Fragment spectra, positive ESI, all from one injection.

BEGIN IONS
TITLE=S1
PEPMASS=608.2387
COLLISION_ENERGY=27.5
608.2442 2 C35H34N3O7+ (precursor)
336.1228 100 C20H18NO4+
334.1077 8 C20H16NO4+
321.0989 5
320.0913 11 C19H14NO4+
319.0829 4
292.0956 3
END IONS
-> Tentative composition C35H34N3O7+.

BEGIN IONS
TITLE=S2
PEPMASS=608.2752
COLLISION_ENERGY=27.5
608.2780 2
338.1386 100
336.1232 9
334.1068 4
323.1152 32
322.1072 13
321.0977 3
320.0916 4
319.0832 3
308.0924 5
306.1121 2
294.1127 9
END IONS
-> No formula scored well. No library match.

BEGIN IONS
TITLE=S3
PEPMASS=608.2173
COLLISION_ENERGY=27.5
608.2197 75 C25H38NO16+ (precursor)
590.2093 59 C25H36NO15+
572.2017 18
554.1864 20 C25H32NO13+
180.0655 14 C9H10NO3+
162.0549 10 C9H8NO2+
156.0663 8 C7H10NO3+
150.0551 17 C8H8NO2+
147.0442 43 C9H7O2+
138.0552 25 C7H8NO2+
127.0392 11 C6H7O3+
126.0553 11 C6H8NO2+
122.0605 8 C7H8NO+
121.0653 18 C8H9O+
115.0393 34 C5H7O3+
108.0448 12 C6H6NO+
99.0446 100 C5H7O2+
97.0290 17 C5H5O2+
85.0291 21 C4H5O2+
81.0342 14 C5H5O+
73.0293 14 C3H5O2+
69.0344 8 C4H5O+
END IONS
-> Tentative composition C25H38NO16+.

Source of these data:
Species named by the depositors: Coptis chinensis
Instrument: Q Exactive
Title: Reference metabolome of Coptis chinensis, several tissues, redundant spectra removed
